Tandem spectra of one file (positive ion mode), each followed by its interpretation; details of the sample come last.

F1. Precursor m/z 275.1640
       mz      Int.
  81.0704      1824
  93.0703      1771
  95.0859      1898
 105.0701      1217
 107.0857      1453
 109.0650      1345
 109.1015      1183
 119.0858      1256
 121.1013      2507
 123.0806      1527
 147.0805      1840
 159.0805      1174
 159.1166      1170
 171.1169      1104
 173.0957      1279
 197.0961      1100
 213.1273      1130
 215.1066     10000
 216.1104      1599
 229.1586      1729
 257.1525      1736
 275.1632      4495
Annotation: Tentatively Podocarpic acid, CC1(C(=O)O)CCCC2(C)c3cc(O)ccc3CCC12 (C17H22O3, [M+H]+). Retention time: 7.0 min.
Peak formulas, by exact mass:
81.0704 C6H9+
93.0703 C7H9+
95.0859 C7H11+
105.0701 C8H9+
107.0857 C8H11+
109.0650 C7H9O+
109.1015 C8H13+
119.0858 C9H11+
123.0806 C8H11O+
159.0805 C11H11O+
171.1169 C13H15+
173.0957 C12H13O+
197.0961 C14H13O+
213.1273 C15H17O+
215.1066 C14H15O2+
229.1586 C16H21O+
275.1632 C17H23O3+ (precursor)
Possible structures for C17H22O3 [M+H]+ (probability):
Podocarpic acid, CC1(C(=O)O)CCCC2(C)c3cc(O)ccc3CCC12, p=65%
13-Hydroxy-8,11,13-podocarpatrien-18-oic acid, CC1(C(=O)O)CCCC2(C)c3ccc(O)cc3CCC12, p=5%
not listed, p=30%

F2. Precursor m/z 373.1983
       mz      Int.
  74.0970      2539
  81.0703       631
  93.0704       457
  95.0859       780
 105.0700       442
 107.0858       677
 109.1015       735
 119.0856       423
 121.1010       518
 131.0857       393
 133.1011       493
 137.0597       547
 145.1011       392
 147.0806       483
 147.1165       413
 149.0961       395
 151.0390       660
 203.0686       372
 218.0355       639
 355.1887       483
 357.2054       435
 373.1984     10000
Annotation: C20H30NaO5+; most likely C20H30O5 as [M+Na]+. No structure assigned. Retention time: 7.0 min.
Peak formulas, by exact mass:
81.0703 C6H9+
93.0704 C7H9+
95.0859 C7H11+
105.0700 C8H9+
107.0858 C8H11+
109.1015 C8H13+
119.0856 C9H11+
137.0597 C8H9O2+
151.0390 C8H7O3+
203.0686 C10H12NaO3+
355.1887 C20H28NaO4+
373.1984 C20H30NaO5+ (precursor)

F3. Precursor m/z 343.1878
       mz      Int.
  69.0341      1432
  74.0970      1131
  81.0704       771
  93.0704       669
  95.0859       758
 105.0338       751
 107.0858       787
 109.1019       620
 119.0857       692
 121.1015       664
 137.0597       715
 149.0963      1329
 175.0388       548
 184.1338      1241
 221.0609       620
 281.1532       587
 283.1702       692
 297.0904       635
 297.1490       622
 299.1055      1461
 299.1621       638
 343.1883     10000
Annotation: Ion formula probably C19H28NaO4+. Another ion of the same compound would help confirm this. Retention time: 7.0 min.
Peak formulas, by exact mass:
69.0341 C4H5O+
81.0704 C6H9+
93.0704 C7H9+
95.0859 C7H11+
105.0338 C7H5O+
107.0858 C8H11+
109.1019 C8H13+
119.0857 C9H11+
137.0597 C8H9O2+
175.0388 C10H7O3+
283.1702 C19H23O2+
299.1621 C17H24NaO3+
343.1883 C19H28NaO4+ (precursor)

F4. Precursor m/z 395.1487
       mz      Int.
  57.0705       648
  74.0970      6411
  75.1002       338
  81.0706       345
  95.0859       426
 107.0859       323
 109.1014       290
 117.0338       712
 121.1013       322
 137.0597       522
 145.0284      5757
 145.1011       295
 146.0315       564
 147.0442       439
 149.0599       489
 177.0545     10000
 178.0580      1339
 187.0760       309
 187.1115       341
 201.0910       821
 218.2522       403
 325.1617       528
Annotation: C23H23O6+; most likely C23H22O6 as [M+H]+. No structure assigned. Likely class: Cinnamic acids and derivatives. Retention time: 6.9 min.
Peak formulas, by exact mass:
57.0705 C4H9+
95.0859 C7H11+
117.0338 C8H5O+
137.0597 C8H9O2+
145.0284 C9H5O2+
147.0442 C9H7O2+
149.0599 C9H9O2+
177.0545 C10H9O3+
201.0910 C13H13O2+

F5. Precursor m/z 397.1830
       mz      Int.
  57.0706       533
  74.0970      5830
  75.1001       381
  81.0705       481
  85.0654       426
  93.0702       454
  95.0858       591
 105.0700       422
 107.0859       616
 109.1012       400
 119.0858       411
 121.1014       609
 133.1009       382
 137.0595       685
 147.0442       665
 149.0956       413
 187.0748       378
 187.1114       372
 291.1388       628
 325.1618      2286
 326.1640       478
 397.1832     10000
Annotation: Ion formula probably C18H30NaO8+. The call may need more than this one scan. Retention time: 6.9 min.

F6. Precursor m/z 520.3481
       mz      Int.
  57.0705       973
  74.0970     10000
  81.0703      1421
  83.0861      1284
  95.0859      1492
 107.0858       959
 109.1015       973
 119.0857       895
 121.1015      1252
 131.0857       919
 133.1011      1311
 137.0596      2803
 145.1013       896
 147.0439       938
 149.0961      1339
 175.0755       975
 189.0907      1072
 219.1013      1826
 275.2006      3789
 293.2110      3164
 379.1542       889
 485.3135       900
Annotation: Low-mass fragments fit 119.0857 C9H11+, 109.1015 C8H13+, 107.0858 C8H11+, 95.0859 C7H11+, 83.0861 C6H11+, 81.0703 C6H9+, 74.0970 C4H12N+. Retention time: 7.0 min.

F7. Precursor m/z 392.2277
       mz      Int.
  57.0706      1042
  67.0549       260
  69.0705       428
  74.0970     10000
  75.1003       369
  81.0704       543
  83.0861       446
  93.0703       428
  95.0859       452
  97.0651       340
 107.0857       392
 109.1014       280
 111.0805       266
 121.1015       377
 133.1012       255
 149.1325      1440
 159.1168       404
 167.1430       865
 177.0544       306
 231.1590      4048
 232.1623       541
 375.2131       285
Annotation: Tentative formulas, best first: C18H34NO8+, score 0.79. Assuming C18H34NO8+: fragments: 231.1590 C12H23O4+, 167.1430 C11H19O+, 149.1325 C11H17+, 95.0859 C7H11+, 93.0703 C7H9+, 83.0861 C6H11+, 81.0704 C6H9+, 69.0705 C5H9+, 57.0706 C4H9+. Retention time: 6.9 min.

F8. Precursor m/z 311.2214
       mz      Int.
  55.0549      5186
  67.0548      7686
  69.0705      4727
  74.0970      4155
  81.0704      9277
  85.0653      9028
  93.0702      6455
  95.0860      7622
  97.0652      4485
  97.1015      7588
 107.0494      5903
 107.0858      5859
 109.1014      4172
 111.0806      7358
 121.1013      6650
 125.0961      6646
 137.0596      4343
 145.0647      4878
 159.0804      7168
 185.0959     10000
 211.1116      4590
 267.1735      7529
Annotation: The ion is C18H31O4+. Retention time: 6.9 min.
Peak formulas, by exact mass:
55.0549 C4H7+
67.0548 C5H7+
69.0705 C5H9+
81.0704 C6H9+
85.0653 C5H9O+
93.0702 C7H9+
95.0860 C7H11+
97.0652 C6H9O+
97.1015 C7H13+
107.0494 C7H7O+
107.0858 C8H11+
109.1014 C8H13+
111.0806 C7H11O+
125.0961 C8H13O+
137.0596 C8H9O2+
145.0647 C10H9O+
159.0804 C11H11O+

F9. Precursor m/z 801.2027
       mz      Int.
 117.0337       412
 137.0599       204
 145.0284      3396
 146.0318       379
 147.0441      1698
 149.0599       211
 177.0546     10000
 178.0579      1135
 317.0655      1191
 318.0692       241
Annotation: [M+H]+ of C41H36O17; a weak lead is COc1cc(C=CC(=O)OCC2OC(Oc3c(-c4ccc(O)c(OC)c4)oc4cc(O)cc(O)c4c3=O)C(O)C(OC(=O)C=Cc3ccc(O)cc3)C2O)ccc1O or something close to it. Likely class: Flavonoids. Retention time: 7.0 min.
Peak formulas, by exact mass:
117.0337 C8H5O+
145.0284 C9H5O2+
147.0441 C9H7O2+
177.0546 C10H9O3+
317.0655 C16H13O7+
Possible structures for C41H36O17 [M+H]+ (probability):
COc1cc(C=CC(=O)OCC2OC(Oc3c(-c4ccc(O)c(OC)c4)oc4cc(O)cc(O)c4c3=O)C(O)C(OC(=O)C=Cc3ccc(O)cc3)C2O)ccc1O, p=25%
not listed, p=75%

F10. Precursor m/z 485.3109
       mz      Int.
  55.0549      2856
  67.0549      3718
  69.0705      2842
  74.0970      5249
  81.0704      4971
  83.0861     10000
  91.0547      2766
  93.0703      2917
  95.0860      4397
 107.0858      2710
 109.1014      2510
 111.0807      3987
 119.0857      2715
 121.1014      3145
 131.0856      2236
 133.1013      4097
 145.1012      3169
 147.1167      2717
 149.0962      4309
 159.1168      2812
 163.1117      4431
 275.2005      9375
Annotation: C26H45O8+; most likely C26H44O8 as [M+H]+. No structure assigned. Retention time: 7.0 min.
Peak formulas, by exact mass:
55.0549 C4H7+
67.0549 C5H7+
69.0705 C5H9+
81.0704 C6H9+
83.0861 C6H11+
91.0547 C7H7+
93.0703 C7H9+
95.0860 C7H11+
107.0858 C8H11+
109.1014 C8H13+
111.0807 C7H11O+
119.0857 C9H11+
163.1117 C11H15O+
275.2005 C18H27O2+

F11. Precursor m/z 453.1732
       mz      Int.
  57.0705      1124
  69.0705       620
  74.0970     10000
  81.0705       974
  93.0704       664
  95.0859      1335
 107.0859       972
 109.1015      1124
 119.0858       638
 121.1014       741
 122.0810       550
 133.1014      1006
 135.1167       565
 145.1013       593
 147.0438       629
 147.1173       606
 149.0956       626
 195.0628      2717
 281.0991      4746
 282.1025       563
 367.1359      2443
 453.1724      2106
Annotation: C20H30NaO10+; most likely C20H30O10 as [M+Na]+. No structure assigned. Retention time: 7.0 min.
Peak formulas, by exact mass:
57.0705 C4H9+
69.0705 C5H9+
81.0705 C6H9+
93.0704 C7H9+
95.0859 C7H11+
107.0859 C8H11+
109.1015 C8H13+
119.0858 C9H11+
135.1167 C10H15+
147.0438 C9H7O2+
195.0628 C8H12NaO4+
281.0991 C12H18NaO6+
367.1359 C16H24NaO8+
453.1724 C20H30NaO10+ (precursor)
Possible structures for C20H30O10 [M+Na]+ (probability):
CC1CC(=O)OC(C)CC(=O)OC(C)CC(=O)OC(C)CC(=O)OC(C)CC(=O)O1, p=27%
CCC1OC(=O)C(CC)OC(=O)C(CC)OC(=O)C(CC)OC(=O)C(CC)OC1=O, p=10%
not listed, p=63%

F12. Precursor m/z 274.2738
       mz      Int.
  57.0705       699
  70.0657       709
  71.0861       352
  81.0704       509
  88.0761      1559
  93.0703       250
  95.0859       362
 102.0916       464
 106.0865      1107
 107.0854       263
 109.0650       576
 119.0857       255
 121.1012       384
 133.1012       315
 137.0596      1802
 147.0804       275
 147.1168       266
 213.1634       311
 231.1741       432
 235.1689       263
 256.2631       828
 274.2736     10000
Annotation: The ion is C16H36NO2+. Retention time: 6.9 min.
Peak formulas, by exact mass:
57.0705 C4H9+
71.0861 C5H11+
81.0704 C6H9+
93.0703 C7H9+
95.0859 C7H11+
107.0854 C8H11+
256.2631 C16H34NO+
274.2736 C16H36NO2+ (precursor)

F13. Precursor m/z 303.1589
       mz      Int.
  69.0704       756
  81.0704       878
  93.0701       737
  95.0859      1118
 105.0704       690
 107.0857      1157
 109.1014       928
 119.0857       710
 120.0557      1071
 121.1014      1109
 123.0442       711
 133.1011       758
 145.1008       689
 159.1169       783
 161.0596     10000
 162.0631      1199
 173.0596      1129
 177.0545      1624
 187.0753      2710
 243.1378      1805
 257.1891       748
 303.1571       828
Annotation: C18H23O4+; most likely C18H22O4 as [M+H]+. No structure assigned. Retention time: 7.0 min.
Peak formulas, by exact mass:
69.0704 C5H9+
81.0704 C6H9+
93.0701 C7H9+
95.0859 C7H11+
105.0704 C8H9+
107.0857 C8H11+
109.1014 C8H13+
119.0857 C9H11+
123.0442 C7H7O2+
161.0596 C10H9O2+
173.0596 C11H9O2+
177.0545 C10H9O3+
187.0753 C12H11O2+
243.1378 C16H19O2+
303.1571 C18H23O4+ (precursor)
Possible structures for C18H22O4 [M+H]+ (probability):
COC(=O)C1(C)CCCC2(C)c3ccc(O)cc3C(=O)CC12, p=10%
COC(=O)C1(C)CCCC2(C)c3cc(O)c(O)cc3C=CC12, p=8%
COC(=O)C1(C)CCCC2(C)c3cc(O)ccc3C(=O)CC12 (in silico), p=3%
not listed, p=79%

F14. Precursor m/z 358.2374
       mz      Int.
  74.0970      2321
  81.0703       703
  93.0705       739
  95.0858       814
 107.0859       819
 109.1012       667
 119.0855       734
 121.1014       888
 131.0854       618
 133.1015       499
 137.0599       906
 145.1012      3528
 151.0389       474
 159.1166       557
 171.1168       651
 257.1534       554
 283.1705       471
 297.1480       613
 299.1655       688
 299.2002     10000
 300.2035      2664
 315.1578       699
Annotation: Ion formula probably C22H32NO3+. Retention time: 6.9 min.
Peak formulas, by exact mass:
74.0970 C4H12N+
81.0703 C6H9+
93.0705 C7H9+
95.0858 C7H11+
107.0859 C8H11+
109.1012 C8H13+
119.0855 C9H11+
137.0599 C8H9O2+
151.0389 C8H7O3+
171.1168 C13H15+
257.1534 C17H21O2+
283.1705 C19H23O2+
299.1655 C19H23O3+
299.2002 C20H27O2+

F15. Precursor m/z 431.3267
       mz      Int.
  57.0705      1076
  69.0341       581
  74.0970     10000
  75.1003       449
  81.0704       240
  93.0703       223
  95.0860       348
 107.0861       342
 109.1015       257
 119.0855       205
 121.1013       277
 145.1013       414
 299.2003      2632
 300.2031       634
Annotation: Tentative formulas, best first: C26H43N2O3+, score 0.58. The first would be C26H42N2O3 as [M+H]+. Assuming C26H43N2O3+: assigned ions: 299.2003 C20H27O2+, 74.0970 C4H12N+, 69.0341 C4H5O+, 57.0705 C4H9+. Retention time: 6.9 min.

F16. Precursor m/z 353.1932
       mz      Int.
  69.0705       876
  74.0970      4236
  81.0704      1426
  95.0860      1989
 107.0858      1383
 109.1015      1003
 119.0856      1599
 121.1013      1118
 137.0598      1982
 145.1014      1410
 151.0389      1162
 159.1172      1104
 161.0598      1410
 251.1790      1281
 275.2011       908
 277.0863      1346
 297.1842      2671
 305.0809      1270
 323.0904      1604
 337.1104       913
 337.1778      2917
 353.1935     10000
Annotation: Ion formula probably C17H30NaO6+. The call may need more than this one scan. Retention time: 7.0 min.
Peak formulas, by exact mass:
69.0705 C5H9+
81.0704 C6H9+
95.0860 C7H11+
107.0858 C8H11+
109.1015 C8H13+
119.0856 C9H11+
137.0598 C8H9O2+
151.0389 C8H7O3+
161.0598 C10H9O2+
353.1935 C17H30NaO6+ (precursor)

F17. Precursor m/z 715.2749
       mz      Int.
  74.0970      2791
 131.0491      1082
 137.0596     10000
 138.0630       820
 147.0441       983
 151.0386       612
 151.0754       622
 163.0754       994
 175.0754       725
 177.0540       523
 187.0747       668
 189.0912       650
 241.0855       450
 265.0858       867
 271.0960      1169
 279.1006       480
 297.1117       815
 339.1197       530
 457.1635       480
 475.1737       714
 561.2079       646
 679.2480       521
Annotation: C40H43O12+; most likely C40H42O12 as [M+H]+. No structure assigned. Retention time: 7.0 min.
Peak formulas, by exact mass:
131.0491 C9H7O+
137.0596 C8H9O2+
147.0441 C9H7O2+
151.0386 C8H7O3+
151.0754 C9H11O2+
163.0754 C10H11O2+
175.0754 C11H11O2+
177.0540 C10H9O3+
189.0912 C12H13O2+
241.0855 C15H13O3+
265.0858 C17H13O3+
271.0960 C16H15O4+
297.1117 C18H17O4+
Possible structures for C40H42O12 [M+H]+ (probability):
COc1cc(C2OCC3C(c4cc(OC)c(O)c(-c5cc(C6OCC7C(c8ccc(O)c(OC)c8)OCC67)cc(OC)c5O)c4)OCC23)ccc1O, p=10%
COc1cc(CC2COC(=O)C2Cc2cc(OC)c(O)c(-c3cc(CC4COC(=O)C4Cc4ccc(O)c(OC)c4)cc(OC)c3O)c2)ccc1O (in silico), p=3%
not listed, p=87%

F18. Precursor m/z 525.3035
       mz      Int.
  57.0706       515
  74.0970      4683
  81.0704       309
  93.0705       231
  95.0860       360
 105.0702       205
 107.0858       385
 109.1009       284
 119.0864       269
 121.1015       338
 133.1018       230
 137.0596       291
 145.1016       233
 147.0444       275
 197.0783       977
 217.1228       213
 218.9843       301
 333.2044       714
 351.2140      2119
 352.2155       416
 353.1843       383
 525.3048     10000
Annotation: Low-mass fragments fit 109.1009 C8H13+, 107.0858 C8H11+, 95.0860 C7H11+, 81.0704 C6H9+, 74.0970 C4H12N+. Retention time: 7.0 min.

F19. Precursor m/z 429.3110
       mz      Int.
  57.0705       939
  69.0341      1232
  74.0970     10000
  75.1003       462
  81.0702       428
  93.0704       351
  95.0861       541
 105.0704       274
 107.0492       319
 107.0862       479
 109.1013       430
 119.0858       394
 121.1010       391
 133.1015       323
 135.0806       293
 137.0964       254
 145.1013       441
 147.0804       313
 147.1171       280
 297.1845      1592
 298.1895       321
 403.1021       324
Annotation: Tentative formulas, best first: C26H41N2O3+, score 0.53. The first would be C26H40N2O3 as [M+H]+. Assuming C26H41N2O3+: assigned ions: 297.1845 C20H25O2+, 109.1013 C8H13+, 107.0862 C8H11+, 95.0861 C7H11+, 81.0702 C6H9+, 74.0970 C4H12N+, 69.0341 C4H5O+, 57.0705 C4H9+. Retention time: 7.0 min.

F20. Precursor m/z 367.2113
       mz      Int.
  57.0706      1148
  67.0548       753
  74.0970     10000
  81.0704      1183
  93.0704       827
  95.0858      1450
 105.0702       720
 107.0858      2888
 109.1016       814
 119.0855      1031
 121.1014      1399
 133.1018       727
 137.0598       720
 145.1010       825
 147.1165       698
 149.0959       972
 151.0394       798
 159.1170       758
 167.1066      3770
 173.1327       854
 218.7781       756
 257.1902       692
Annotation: C20H31O6+; most likely C20H30O6 as [M+H]+. No structure assigned. Retention time: 6.9 min.
Peak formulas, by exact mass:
57.0706 C4H9+
67.0548 C5H7+
81.0704 C6H9+
93.0704 C7H9+
95.0858 C7H11+
105.0702 C8H9+
107.0858 C8H11+
109.1016 C8H13+
119.0855 C9H11+
137.0598 C8H9O2+
151.0394 C8H7O3+
167.1066 C10H15O2+
173.1327 C13H17+
257.1902 C18H25O+

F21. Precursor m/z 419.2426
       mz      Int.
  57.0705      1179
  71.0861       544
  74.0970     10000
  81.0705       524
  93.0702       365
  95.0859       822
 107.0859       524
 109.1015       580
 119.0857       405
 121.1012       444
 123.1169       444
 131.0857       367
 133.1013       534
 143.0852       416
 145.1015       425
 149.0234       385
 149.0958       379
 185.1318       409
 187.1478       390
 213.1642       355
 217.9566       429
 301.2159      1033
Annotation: Ion formula probably C24H35O6+. Another ion of the same compound would help confirm this. Much of the strong signal is not assigned to this ion. Retention time: 6.9 min.

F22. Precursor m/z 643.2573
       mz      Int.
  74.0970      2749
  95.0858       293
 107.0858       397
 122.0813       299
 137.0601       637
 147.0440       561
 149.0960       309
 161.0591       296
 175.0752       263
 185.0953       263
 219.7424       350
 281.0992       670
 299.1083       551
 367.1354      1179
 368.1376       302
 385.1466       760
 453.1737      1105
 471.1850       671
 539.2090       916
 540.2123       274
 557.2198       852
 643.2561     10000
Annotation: The ion is C28H44NaO15+. Likely class: Carboxylic acids and derivatives. A better scan would help confirm this. Retention time: 7.0 min.
Peak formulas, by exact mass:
95.0858 C7H11+
107.0858 C8H11+
137.0601 C8H9O2+
147.0440 C9H7O2+
161.0591 C10H9O2+
175.0752 C11H11O2+
281.0992 C12H18NaO6+
385.1466 C16H26NaO9+
453.1737 C20H30NaO10+
471.1850 C20H32NaO11+
557.2198 C24H38NaO13+
643.2561 C28H44NaO15+ (precursor)

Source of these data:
Source given for the study: environmental samples
Acquired on: Q Exactive HF
Preparation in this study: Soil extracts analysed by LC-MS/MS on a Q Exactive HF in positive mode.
Material: forest soil
Method: positive mode LC-MS/MS, Q Exactive HF
Setting: forest
Dataset: Tuebingen Forest Soil Meta-Metabolome
